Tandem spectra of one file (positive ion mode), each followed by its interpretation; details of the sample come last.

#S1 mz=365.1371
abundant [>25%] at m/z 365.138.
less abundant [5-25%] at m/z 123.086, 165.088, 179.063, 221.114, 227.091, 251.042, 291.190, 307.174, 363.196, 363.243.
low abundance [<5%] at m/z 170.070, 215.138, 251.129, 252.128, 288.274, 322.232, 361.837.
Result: Tentative composition C20H22NaO5+. This ion alone may not settle the call. Retention time: 589 s.

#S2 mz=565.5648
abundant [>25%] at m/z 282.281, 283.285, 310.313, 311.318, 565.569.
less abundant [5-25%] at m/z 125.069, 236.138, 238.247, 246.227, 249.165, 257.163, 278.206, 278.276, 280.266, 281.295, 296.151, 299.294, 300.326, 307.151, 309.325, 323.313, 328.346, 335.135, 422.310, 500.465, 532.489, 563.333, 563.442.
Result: The ion is C36H73N2O2+. This scan alone may not settle the call. Retention time: 590 s.

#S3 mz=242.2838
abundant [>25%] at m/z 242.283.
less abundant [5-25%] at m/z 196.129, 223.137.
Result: The ion is C16H36N+. This scan alone may not settle the call. Retention time: 592 s.

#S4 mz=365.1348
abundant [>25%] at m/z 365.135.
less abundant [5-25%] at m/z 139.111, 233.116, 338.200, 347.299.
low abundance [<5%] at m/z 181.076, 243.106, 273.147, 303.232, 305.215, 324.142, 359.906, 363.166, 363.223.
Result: Tentative composition C20H22NaO5+. This ion alone may not settle the call. Retention time: 593 s.

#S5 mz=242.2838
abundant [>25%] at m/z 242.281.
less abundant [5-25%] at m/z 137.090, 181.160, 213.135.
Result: The ion is C16H36N+. Retention time: 594 s.

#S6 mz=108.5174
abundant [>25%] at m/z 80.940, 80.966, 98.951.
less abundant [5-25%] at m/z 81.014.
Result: Reads as inorganic or metal-containing ion. This scan alone may not settle the call. Retention time: 596 s.

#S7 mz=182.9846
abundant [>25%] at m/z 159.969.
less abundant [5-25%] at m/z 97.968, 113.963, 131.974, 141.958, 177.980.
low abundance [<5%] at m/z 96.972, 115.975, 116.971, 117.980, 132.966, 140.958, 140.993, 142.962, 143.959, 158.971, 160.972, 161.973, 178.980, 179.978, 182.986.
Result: Reads as inorganic or metal-containing ion. Retention time: 598 s.

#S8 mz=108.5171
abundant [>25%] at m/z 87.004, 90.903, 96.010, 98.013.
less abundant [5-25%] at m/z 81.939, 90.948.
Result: Reads as inorganic or metal-containing ion. This scan alone may not settle the call. Retention time: 599 s.

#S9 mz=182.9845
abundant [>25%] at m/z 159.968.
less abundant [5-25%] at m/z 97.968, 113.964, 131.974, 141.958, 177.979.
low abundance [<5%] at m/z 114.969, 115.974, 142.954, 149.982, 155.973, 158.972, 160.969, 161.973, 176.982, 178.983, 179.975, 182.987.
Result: Reads as inorganic or metal-containing ion. Retention time: 600 s.

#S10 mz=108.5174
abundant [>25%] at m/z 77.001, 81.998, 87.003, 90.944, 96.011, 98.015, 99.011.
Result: Reads as inorganic or metal-containing ion. This scan alone may not settle the call. Retention time: 601 s.

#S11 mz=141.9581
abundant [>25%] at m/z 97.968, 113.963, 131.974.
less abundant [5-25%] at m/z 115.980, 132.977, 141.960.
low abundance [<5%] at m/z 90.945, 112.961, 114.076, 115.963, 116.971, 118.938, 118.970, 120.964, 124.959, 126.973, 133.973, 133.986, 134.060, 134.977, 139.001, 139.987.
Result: Reads as inorganic or metal-containing ion. Retention time: 601 s.

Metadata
Species: Homo sapiens
MS platform: maXis
Preparation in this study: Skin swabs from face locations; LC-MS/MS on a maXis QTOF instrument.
Material: facial skin swab
Treatment: no cleanser (washout, water only)
Time: end of washout, week 4
Title: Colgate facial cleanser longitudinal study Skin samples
